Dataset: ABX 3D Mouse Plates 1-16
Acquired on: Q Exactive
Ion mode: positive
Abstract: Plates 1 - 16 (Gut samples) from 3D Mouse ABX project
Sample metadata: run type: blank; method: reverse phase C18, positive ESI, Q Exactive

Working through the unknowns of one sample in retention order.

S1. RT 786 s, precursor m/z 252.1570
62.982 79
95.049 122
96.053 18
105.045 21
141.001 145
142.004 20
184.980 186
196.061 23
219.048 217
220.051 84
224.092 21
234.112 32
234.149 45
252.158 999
Formula: undetermined. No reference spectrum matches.

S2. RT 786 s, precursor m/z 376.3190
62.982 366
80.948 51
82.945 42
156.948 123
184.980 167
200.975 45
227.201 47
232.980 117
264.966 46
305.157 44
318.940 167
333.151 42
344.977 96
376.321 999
Formula: undetermined. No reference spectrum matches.

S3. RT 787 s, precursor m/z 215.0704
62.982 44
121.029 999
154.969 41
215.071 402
[M+H]+ of C13H10O3; a weak lead is 4,4'-Dihydroxybenzophenone, O=C(c1ccc(O)cc1)c1ccc(O)cc1 or something close to it. (p = 0.64).
Possible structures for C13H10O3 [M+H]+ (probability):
- 4,4'-Dihydroxybenzophenone, O=C(c1ccc(O)cc1)c1ccc(O)cc1 10%
- Phenyl salicylate, O=C(Oc1ccccc1)c1ccccc1O 10%
- 2,4'-Dihydroxybenzophenone, O=C(c1ccc(O)cc1)c1ccccc1O 8%
- 2,2'-Dihydroxybenzophenone, O=C(c1ccccc1O)c1ccccc1O 3%
- none of these 69%

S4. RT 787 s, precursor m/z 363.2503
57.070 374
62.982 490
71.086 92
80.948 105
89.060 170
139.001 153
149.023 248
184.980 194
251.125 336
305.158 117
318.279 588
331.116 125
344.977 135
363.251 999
Ion formula probably C22H35O4+.

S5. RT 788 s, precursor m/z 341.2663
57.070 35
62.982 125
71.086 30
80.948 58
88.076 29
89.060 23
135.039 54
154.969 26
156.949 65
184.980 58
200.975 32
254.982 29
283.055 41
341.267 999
Fragments with one fitting formula: 89.060 C4H9O2+, 88.076 C4H10NO+, 71.086 C5H11+, 57.070 C4H9+. Often a marker: 89.060 (polyethylene glycol unit); isomers are possible. Formula: undetermined. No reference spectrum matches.

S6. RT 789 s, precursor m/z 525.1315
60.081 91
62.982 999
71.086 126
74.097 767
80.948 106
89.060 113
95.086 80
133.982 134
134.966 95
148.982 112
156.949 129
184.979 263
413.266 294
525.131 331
Fragments with one fitting formula: 95.086 C7H11+, 89.060 C4H9O2+, 74.097 C4H12N+, 71.086 C5H11+, 60.081 C3H10N+. Formula: undetermined. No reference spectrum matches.

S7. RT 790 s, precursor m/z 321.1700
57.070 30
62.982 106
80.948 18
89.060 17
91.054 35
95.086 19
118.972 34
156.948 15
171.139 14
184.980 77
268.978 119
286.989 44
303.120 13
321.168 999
Fragments with one fitting formula: 171.139 C10H19O2+, 95.086 C7H11+, 91.054 C7H7+, 89.060 C4H9O2+, 57.070 C4H9+. Often a marker: 91.054 (benzyl or tropylium); isomers are possible. Formula: undetermined. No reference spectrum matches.

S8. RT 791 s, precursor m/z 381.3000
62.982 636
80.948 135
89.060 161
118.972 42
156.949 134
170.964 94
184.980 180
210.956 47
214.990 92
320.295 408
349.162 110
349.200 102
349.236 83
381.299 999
Fragments with one fitting formula: 89.060 C4H9O2+. Often a marker: 89.060 (polyethylene glycol unit); isomers are possible. Formula: undetermined. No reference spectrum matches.

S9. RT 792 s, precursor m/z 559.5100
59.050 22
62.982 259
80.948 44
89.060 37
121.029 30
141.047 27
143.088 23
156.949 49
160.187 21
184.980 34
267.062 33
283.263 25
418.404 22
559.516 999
Fragments with one fitting formula: 89.060 C4H9O2+, 59.050 C3H7O+. Formula: undetermined. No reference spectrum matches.

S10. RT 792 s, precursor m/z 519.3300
62.982 415
80.948 52
89.060 240
121.029 55
129.052 999 C4H10NaO3+
133.086 80
156.948 80
184.980 159
189.017 47 C8H6NaO4+
227.201 55 C14H27O2+
255.232 169 C16H31O2+
301.141 47 C16H22NaO4+
408.832 44
413.267 748
Ion formula probably C28H48NaO7+. (p = 0.53)

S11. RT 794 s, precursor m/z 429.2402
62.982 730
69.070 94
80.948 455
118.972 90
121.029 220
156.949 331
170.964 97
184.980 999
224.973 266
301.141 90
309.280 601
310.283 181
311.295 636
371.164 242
Fragments with one fitting formula: 69.070 C5H9+. Formula: undetermined. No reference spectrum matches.

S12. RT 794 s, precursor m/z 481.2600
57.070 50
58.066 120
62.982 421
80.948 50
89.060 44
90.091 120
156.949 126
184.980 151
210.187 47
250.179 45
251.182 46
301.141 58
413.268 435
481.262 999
Fragments with one fitting formula: 90.091 C4H12NO+, 89.060 C4H9O2+, 58.066 C3H8N+, 57.070 C4H9+. Formula: undetermined. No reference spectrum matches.

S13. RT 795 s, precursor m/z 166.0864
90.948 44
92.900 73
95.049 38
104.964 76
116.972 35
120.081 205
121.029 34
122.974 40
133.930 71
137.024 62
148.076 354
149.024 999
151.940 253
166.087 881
Likely formula C9H11NO2 ([M+H]+, ion C9H12NO2+).

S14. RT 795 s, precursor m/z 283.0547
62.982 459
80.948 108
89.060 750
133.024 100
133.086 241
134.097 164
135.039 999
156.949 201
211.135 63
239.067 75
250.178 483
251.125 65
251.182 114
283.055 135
Fragments with one fitting formula: 89.060 C4H9O2+. Often a marker: 89.060 (polyethylene glycol unit); isomers are possible. Formula: undetermined. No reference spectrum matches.

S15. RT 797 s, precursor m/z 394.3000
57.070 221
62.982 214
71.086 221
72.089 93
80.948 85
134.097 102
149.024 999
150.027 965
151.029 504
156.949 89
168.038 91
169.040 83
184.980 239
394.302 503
Fragments with one fitting formula: 134.097 C9H12N+, 71.086 C5H11+, 57.070 C4H9+. Formula: undetermined. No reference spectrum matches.

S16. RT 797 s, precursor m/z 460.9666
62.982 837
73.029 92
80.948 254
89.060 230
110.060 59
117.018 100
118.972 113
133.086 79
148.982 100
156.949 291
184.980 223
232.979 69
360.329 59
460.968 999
Reads as inorganic or metal-containing ion. (p = 0.80)

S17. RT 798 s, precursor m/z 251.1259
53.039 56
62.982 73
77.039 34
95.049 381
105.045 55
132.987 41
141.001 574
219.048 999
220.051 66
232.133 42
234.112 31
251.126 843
Fragments with one fitting formula: 105.045 C6H5N2+, 53.039 C4H5+. Formula: undetermined. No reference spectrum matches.

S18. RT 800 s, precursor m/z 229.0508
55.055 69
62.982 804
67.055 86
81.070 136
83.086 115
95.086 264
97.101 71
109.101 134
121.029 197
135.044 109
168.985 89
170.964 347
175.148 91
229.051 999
Formula: undetermined. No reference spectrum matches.

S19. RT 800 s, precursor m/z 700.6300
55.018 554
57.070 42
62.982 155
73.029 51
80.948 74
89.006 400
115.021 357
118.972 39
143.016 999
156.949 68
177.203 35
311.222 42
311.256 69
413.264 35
Fragments with one fitting formula: 73.029 C3H5O2+, 55.018 C3H3O+. Formula: undetermined. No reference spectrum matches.

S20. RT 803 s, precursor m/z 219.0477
53.039 63 C4H5+
77.039 68 C6H5+ phenyl
95.049 999 C6H7O+
105.045 148
141.001 886 C6H5O2S+ (*S(=O)(=O)c1ccccc1)
219.048 544 precursor
[M+H]+ of C12H10O2S, probably Diphenylsulfone, O=S(=O)(c1ccccc1)c1ccccc1. Class: Benzene and substituted derivatives. (p = 0.90).
Possible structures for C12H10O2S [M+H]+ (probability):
- Diphenylsulfone, O=S(=O)(c1ccccc1)c1ccccc1 90%
- none of these 10%

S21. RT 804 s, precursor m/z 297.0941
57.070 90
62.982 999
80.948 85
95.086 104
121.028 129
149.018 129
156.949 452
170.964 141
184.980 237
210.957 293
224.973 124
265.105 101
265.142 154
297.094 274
Fragments with one fitting formula: 95.086 C7H11+, 57.070 C4H9+. Formula: undetermined. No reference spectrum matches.

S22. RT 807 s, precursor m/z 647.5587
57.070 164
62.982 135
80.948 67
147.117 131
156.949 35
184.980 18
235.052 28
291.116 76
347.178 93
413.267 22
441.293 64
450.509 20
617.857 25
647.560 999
Fragments with one fitting formula: 147.117 C11H15+, 57.070 C4H9+. Formula: undetermined. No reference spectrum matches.

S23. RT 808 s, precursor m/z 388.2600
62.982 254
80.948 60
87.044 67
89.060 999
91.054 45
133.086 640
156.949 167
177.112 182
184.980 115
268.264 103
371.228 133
Fragments with one fitting formula: 89.060 C4H9O2+, 87.044 C4H7O2+. Often a marker: 89.060 (polyethylene glycol unit); isomers are possible. Formula: undetermined. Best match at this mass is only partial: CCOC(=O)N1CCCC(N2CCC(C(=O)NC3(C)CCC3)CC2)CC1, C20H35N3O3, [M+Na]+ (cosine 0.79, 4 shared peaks).

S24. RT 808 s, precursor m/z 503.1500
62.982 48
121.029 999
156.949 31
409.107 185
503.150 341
Formula candidates: C20H27N2O13+ 0.10. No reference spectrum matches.

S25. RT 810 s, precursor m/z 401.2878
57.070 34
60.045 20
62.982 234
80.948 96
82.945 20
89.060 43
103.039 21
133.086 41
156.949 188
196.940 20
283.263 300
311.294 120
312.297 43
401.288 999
Fragments with one fitting formula: 103.039 C4H7O3+, 89.060 C4H9O2+, 60.045 C2H6NO+, 57.070 C4H9+. Formula: undetermined. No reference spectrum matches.

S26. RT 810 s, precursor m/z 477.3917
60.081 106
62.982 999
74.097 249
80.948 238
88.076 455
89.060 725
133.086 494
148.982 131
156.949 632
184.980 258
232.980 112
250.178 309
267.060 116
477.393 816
Fragments with one fitting formula: 89.060 C4H9O2+, 88.076 C4H10NO+, 74.097 C4H12N+, 60.081 C3H10N+. Often a marker: 89.060 (polyethylene glycol unit); isomers are possible. Formula: undetermined. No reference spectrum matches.

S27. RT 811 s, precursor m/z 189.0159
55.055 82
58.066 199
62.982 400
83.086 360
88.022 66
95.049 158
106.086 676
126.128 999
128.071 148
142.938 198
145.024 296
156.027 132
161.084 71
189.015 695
Formula: undetermined. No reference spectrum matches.

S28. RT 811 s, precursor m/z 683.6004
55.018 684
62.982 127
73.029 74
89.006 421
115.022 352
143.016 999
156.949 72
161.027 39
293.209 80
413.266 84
Fragments with one fitting formula: 73.029 C3H5O2+, 55.018 C3H3O+. Formula candidates: C42H83O4S+ 0.19. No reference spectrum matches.

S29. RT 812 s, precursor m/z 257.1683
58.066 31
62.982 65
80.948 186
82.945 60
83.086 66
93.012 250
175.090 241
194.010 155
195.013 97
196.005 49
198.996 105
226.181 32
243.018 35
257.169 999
Ion formula probably C13H25N2OS+.
